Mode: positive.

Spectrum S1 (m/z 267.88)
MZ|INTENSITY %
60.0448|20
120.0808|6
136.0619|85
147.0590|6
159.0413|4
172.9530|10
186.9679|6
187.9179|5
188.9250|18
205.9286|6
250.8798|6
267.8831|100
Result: Fragments with one fitting formula: 60.0448 C2H6NO+. It comes off at 24 s.

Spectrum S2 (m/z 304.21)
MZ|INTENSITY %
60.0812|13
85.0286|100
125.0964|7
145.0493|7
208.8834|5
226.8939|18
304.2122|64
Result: Fragments with one fitting formula: 85.0286 C4H5O2+, 60.0812 C3H10N+. Often a marker: 85.0286 (the acylcarnitine marker); isomers are possible. It comes off at 174 s.

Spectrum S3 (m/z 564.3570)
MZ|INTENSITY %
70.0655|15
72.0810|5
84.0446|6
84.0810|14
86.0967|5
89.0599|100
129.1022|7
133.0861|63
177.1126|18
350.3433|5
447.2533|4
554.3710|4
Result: Fragments with one fitting formula: 133.0861 C6H13O3+, 129.1022 C6H13N2O+, 89.0599 C4H9O2+, 86.0967 C5H12N+, 84.0810 C5H10N+, 84.0446 C4H6NO+, 70.0655 C4H8N+. Often a marker: 133.0861 (polyethylene glycol unit), 89.0599 (polyethylene glycol unit); isomers are possible. It comes off at 179 s.

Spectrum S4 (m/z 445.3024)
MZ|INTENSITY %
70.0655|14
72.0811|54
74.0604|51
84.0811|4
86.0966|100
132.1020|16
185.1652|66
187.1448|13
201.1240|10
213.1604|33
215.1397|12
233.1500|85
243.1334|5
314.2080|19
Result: Fragments with one fitting formula: 132.1020 C6H14NO2+, 86.0966 C5H12N+, 74.0604 C3H8NO+, 72.0811 C4H10N+, 70.0655 C4H8N+. Often a marker: 86.0966 (leucine or isoleucine immonium); isomers are possible. It comes off at 179 s.

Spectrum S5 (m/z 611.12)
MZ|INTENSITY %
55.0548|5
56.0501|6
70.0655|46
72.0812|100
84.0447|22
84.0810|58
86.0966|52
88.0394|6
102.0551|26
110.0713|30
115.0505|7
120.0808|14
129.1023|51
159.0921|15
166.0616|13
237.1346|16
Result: Fragments with one fitting formula: 159.0921 C10H11N2+, 129.1023 C6H13N2O+, 120.0808 C8H10N+, 115.0505 C4H7N2O2+, 110.0713 C5H8N3+, 102.0551 C4H8NO2+, 88.0394 C3H6NO2+, 86.0966 C5H12N+, 84.0810 C5H10N+, 84.0447 C4H6NO+, 72.0812 C4H10N+, 70.0655 C4H8N+, 56.0501 C3H6N+, 55.0548 C4H7+. Often a marker: 159.0921 (tryptophan immonium), 110.0713 (histidine immonium), 86.0966 (leucine or isoleucine immonium); isomers are possible. It comes off at 216 s.

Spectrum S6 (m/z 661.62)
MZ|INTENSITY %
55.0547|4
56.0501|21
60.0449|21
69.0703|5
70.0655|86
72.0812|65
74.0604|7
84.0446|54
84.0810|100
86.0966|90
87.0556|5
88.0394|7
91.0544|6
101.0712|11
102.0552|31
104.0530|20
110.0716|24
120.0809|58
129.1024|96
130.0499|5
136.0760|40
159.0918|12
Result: Fragments with one fitting formula: 159.0918 C10H11N2+, 136.0760 C8H10NO+, 129.1024 C6H13N2O+, 120.0809 C8H10N+, 110.0716 C5H8N3+, 102.0552 C4H8NO2+, 101.0712 C4H9N2O+, 91.0544 C7H7+, 88.0394 C3H6NO2+, 86.0966 C5H12N+, 84.0810 C5H10N+, 84.0446 C4H6NO+, 74.0604 C3H8NO+, 72.0812 C4H10N+, 70.0655 C4H8N+, 60.0449 C2H6NO+, 56.0501 C3H6N+. Often a marker: 136.0760 (tyrosine immonium), 120.0809 (phenylalanine immonium), 110.0716 (histidine immonium); isomers are possible. It comes off at 235 s.

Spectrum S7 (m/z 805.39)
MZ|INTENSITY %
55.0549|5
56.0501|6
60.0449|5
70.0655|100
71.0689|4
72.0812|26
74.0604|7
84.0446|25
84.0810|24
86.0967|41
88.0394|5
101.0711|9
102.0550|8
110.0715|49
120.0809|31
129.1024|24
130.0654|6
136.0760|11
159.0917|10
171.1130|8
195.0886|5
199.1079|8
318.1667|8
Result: Fragments with one fitting formula: 171.1130 C8H15N2O2+, 159.0917 C10H11N2+, 136.0760 C8H10NO+, 130.0654 C9H8N+, 129.1024 C6H13N2O+, 120.0809 C8H10N+, 110.0715 C5H8N3+, 102.0550 C4H8NO2+, 101.0711 C4H9N2O+, 88.0394 C3H6NO2+, 86.0967 C5H12N+, 84.0810 C5H10N+, 84.0446 C4H6NO+, 74.0604 C3H8NO+, 72.0812 C4H10N+, 70.0655 C4H8N+, 60.0449 C2H6NO+, 56.0501 C3H6N+, 55.0549 C4H7+. Often a marker: 120.0809 (phenylalanine immonium), 110.0715 (histidine immonium), 86.0967 (leucine or isoleucine immonium); isomers are possible. It comes off at 244 s.

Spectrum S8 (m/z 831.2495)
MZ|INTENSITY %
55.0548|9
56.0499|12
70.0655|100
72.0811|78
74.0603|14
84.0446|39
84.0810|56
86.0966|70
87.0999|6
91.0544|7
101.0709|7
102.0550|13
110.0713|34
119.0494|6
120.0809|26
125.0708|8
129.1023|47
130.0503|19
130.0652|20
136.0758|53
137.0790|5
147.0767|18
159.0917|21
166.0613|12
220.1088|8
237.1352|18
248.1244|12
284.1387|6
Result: Fragments with one fitting formula: 159.0917 C10H11N2+, 147.0767 C5H11N2O3+, 136.0758 C8H10NO+, 130.0652 C9H8N+, 130.0503 C5H8NO3+, 129.1023 C6H13N2O+, 125.0708 C6H9N2O+, 120.0809 C8H10N+, 110.0713 C5H8N3+, 102.0550 C4H8NO2+, 101.0709 C4H9N2O+, 91.0544 C7H7+, 86.0966 C5H12N+, 84.0810 C5H10N+, 84.0446 C4H6NO+, 74.0603 C3H8NO+, 72.0811 C4H10N+, 70.0655 C4H8N+, 56.0499 C3H6N+, 55.0548 C4H7+. Often a marker: 159.0917 (tryptophan immonium), 136.0758 (tyrosine immonium), 130.0652 (indole methylene); isomers are possible. It comes off at 253 s.

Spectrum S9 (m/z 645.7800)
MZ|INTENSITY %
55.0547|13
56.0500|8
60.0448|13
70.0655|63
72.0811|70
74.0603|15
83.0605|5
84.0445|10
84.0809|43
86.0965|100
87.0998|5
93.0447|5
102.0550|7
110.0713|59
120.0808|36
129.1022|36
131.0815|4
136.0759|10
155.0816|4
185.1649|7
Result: Fragments with one fitting formula: 136.0759 C8H10NO+, 129.1022 C6H13N2O+, 120.0808 C8H10N+, 110.0713 C5H8N3+, 102.0550 C4H8NO2+, 86.0965 C5H12N+, 84.0809 C5H10N+, 84.0445 C4H6NO+, 74.0603 C3H8NO+, 72.0811 C4H10N+, 70.0655 C4H8N+, 60.0448 C2H6NO+, 56.0500 C3H6N+, 55.0547 C4H7+. Often a marker: 120.0808 (phenylalanine immonium), 110.0713 (histidine immonium), 86.0965 (leucine or isoleucine immonium); isomers are possible. It comes off at 264 s.

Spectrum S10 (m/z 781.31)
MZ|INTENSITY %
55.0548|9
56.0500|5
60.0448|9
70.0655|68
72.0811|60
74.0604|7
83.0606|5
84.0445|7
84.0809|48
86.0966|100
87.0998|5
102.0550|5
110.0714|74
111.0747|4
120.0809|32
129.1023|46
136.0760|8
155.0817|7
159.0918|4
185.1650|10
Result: Fragments with one fitting formula: 155.0817 C7H11N2O2+, 136.0760 C8H10NO+, 129.1023 C6H13N2O+, 120.0809 C8H10N+, 110.0714 C5H8N3+, 102.0550 C4H8NO2+, 86.0966 C5H12N+, 84.0809 C5H10N+, 84.0445 C4H6NO+, 74.0604 C3H8NO+, 72.0811 C4H10N+, 70.0655 C4H8N+, 60.0448 C2H6NO+, 55.0548 C4H7+. Often a marker: 120.0809 (phenylalanine immonium), 110.0714 (histidine immonium), 86.0966 (leucine or isoleucine immonium); isomers are possible. It comes off at 265 s.

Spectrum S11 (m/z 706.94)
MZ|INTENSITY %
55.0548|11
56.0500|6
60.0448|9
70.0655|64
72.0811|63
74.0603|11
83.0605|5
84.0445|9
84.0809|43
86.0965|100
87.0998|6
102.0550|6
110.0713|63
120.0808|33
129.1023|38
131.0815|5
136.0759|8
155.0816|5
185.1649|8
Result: Fragments with one fitting formula: 136.0759 C8H10NO+, 129.1023 C6H13N2O+, 120.0808 C8H10N+, 110.0713 C5H8N3+, 102.0550 C4H8NO2+, 86.0965 C5H12N+, 84.0809 C5H10N+, 84.0445 C4H6NO+, 74.0603 C3H8NO+, 72.0811 C4H10N+, 70.0655 C4H8N+, 60.0448 C2H6NO+, 56.0500 C3H6N+, 55.0548 C4H7+. Often a marker: 120.0808 (phenylalanine immonium), 110.0713 (histidine immonium), 86.0965 (leucine or isoleucine immonium); isomers are possible. It comes off at 267 s.

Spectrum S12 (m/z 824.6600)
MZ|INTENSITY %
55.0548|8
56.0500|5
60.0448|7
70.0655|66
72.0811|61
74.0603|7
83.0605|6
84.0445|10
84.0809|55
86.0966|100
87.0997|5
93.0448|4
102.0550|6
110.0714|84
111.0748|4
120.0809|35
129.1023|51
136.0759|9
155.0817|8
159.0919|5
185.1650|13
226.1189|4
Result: Fragments with one fitting formula: 155.0817 C7H11N2O2+, 136.0759 C8H10NO+, 129.1023 C6H13N2O+, 120.0809 C8H10N+, 110.0714 C5H8N3+, 102.0550 C4H8NO2+, 86.0966 C5H12N+, 84.0809 C5H10N+, 84.0445 C4H6NO+, 83.0605 C4H7N2+, 74.0603 C3H8NO+, 72.0811 C4H10N+, 70.0655 C4H8N+, 60.0448 C2H6NO+, 56.0500 C3H6N+, 55.0548 C4H7+. Often a marker: 120.0809 (phenylalanine immonium), 110.0714 (histidine immonium), 86.0966 (leucine or isoleucine immonium); isomers are possible. It comes off at 267 s.

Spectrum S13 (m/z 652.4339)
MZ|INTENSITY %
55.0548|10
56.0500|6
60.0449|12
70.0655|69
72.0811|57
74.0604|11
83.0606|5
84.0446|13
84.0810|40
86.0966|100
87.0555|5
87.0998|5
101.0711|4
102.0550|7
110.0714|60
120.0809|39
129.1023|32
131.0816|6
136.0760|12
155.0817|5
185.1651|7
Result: Fragments with one fitting formula: 155.0817 C7H11N2O2+, 136.0760 C8H10NO+, 131.0816 C5H11N2O2+, 129.1023 C6H13N2O+, 120.0809 C8H10N+, 110.0714 C5H8N3+, 102.0550 C4H8NO2+, 87.0555 C3H7N2O+, 86.0966 C5H12N+, 84.0810 C5H10N+, 84.0446 C4H6NO+, 74.0604 C3H8NO+, 72.0811 C4H10N+, 70.0655 C4H8N+, 60.0449 C2H6NO+, 56.0500 C3H6N+, 55.0548 C4H7+. Often a marker: 120.0809 (phenylalanine immonium), 110.0714 (histidine immonium), 86.0966 (leucine or isoleucine immonium); isomers are possible. It comes off at 268 s.

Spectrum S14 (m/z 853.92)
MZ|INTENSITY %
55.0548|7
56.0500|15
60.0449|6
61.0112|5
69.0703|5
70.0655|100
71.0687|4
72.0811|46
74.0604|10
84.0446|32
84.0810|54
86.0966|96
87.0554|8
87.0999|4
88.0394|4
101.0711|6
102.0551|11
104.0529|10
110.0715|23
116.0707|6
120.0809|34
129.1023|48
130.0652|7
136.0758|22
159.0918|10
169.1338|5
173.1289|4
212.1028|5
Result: Fragments with one fitting formula: 159.0918 C10H11N2+, 136.0758 C8H10NO+, 130.0652 C9H8N+, 129.1023 C6H13N2O+, 120.0809 C8H10N+, 116.0707 C5H10NO2+, 110.0715 C5H8N3+, 102.0551 C4H8NO2+, 101.0711 C4H9N2O+, 87.0554 C3H7N2O+, 86.0966 C5H12N+, 84.0810 C5H10N+, 84.0446 C4H6NO+, 74.0604 C3H8NO+, 72.0811 C4H10N+, 70.0655 C4H8N+, 60.0449 C2H6NO+, 56.0500 C3H6N+, 55.0548 C4H7+. Often a marker: 136.0758 (tyrosine immonium), 120.0809 (phenylalanine immonium), 110.0715 (histidine immonium); isomers are possible. It comes off at 270 s.

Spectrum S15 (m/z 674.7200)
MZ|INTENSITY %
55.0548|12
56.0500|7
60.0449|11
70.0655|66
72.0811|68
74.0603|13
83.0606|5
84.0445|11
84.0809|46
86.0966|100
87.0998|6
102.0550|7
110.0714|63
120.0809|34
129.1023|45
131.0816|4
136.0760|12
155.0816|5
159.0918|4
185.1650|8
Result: Fragments with one fitting formula: 155.0816 C7H11N2O2+, 136.0760 C8H10NO+, 129.1023 C6H13N2O+, 120.0809 C8H10N+, 110.0714 C5H8N3+, 102.0550 C4H8NO2+, 86.0966 C5H12N+, 84.0809 C5H10N+, 84.0445 C4H6NO+, 74.0603 C3H8NO+, 72.0811 C4H10N+, 70.0655 C4H8N+, 60.0449 C2H6NO+, 56.0500 C3H6N+, 55.0548 C4H7+. Often a marker: 120.0809 (phenylalanine immonium), 110.0714 (histidine immonium), 86.0966 (leucine or isoleucine immonium); isomers are possible. It comes off at 271 s.

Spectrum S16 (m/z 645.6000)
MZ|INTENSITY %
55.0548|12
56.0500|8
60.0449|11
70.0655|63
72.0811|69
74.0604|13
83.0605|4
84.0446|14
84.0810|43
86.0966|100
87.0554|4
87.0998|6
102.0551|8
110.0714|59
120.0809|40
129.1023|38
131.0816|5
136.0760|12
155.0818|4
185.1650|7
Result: Fragments with one fitting formula: 136.0760 C8H10NO+, 129.1023 C6H13N2O+, 120.0809 C8H10N+, 110.0714 C5H8N3+, 102.0551 C4H8NO2+, 86.0966 C5H12N+, 84.0810 C5H10N+, 84.0446 C4H6NO+, 74.0604 C3H8NO+, 72.0811 C4H10N+, 70.0655 C4H8N+, 60.0449 C2H6NO+, 56.0500 C3H6N+, 55.0548 C4H7+. Often a marker: 120.0809 (phenylalanine immonium), 110.0714 (histidine immonium), 86.0966 (leucine or isoleucine immonium); isomers are possible. It comes off at 272 s.

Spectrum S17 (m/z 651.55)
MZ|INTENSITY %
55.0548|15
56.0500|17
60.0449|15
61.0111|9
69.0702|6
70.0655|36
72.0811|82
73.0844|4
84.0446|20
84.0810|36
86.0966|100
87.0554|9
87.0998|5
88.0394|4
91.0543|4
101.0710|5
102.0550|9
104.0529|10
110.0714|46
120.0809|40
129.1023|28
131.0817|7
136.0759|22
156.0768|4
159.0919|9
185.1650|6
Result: Fragments with one fitting formula: 159.0919 C10H11N2+, 136.0759 C8H10NO+, 131.0817 C5H11N2O2+, 129.1023 C6H13N2O+, 120.0809 C8H10N+, 110.0714 C5H8N3+, 102.0550 C4H8NO2+, 87.0554 C3H7N2O+, 86.0966 C5H12N+, 84.0810 C5H10N+, 84.0446 C4H6NO+, 72.0811 C4H10N+, 70.0655 C4H8N+, 69.0702 C5H9+, 60.0449 C2H6NO+, 56.0500 C3H6N+, 55.0548 C4H7+. Often a marker: 136.0759 (tyrosine immonium), 120.0809 (phenylalanine immonium), 110.0714 (histidine immonium); isomers are possible. It comes off at 285 s.

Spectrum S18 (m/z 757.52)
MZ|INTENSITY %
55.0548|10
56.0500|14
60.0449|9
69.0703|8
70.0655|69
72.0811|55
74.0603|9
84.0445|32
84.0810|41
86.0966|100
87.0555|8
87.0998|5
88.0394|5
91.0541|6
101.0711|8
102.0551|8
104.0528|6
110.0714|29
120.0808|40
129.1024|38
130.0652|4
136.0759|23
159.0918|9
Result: Fragments with one fitting formula: 159.0918 C10H11N2+, 136.0759 C8H10NO+, 129.1024 C6H13N2O+, 120.0808 C8H10N+, 110.0714 C5H8N3+, 102.0551 C4H8NO2+, 101.0711 C4H9N2O+, 91.0541 C7H7+, 88.0394 C3H6NO2+, 87.0555 C3H7N2O+, 86.0966 C5H12N+, 84.0810 C5H10N+, 84.0445 C4H6NO+, 74.0603 C3H8NO+, 72.0811 C4H10N+, 70.0655 C4H8N+, 69.0703 C5H9+, 60.0449 C2H6NO+, 56.0500 C3H6N+, 55.0548 C4H7+. Often a marker: 136.0759 (tyrosine immonium), 120.0808 (phenylalanine immonium), 110.0714 (histidine immonium); isomers are possible. It comes off at 291 s.

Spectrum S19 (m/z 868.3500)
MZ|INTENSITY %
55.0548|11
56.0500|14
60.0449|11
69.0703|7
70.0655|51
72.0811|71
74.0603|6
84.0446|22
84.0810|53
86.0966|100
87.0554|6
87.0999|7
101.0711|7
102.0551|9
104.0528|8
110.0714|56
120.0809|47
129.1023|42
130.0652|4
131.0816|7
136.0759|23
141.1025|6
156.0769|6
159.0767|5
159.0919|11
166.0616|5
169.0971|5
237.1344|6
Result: Fragments with one fitting formula: 159.0919 C10H11N2+, 156.0769 C6H10N3O2+, 141.1025 C7H13N2O+, 136.0759 C8H10NO+, 131.0816 C5H11N2O2+, 129.1023 C6H13N2O+, 120.0809 C8H10N+, 110.0714 C5H8N3+, 102.0551 C4H8NO2+, 101.0711 C4H9N2O+, 87.0554 C3H7N2O+, 86.0966 C5H12N+, 84.0810 C5H10N+, 84.0446 C4H6NO+, 74.0603 C3H8NO+, 72.0811 C4H10N+, 70.0655 C4H8N+, 69.0703 C5H9+, 60.0449 C2H6NO+, 56.0500 C3H6N+, 55.0548 C4H7+. Often a marker: 136.0759 (tyrosine immonium), 120.0809 (phenylalanine immonium), 110.0714 (histidine immonium); isomers are possible. It comes off at 294 s.

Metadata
Organism or sample type: Mus musculus
MS platform: Q Exactive
Material: esophagus
Method: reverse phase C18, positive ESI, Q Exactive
Extract: methanol-water (1:1)
Data set: ABX 3D Mouse Plates 1-16
MassIVE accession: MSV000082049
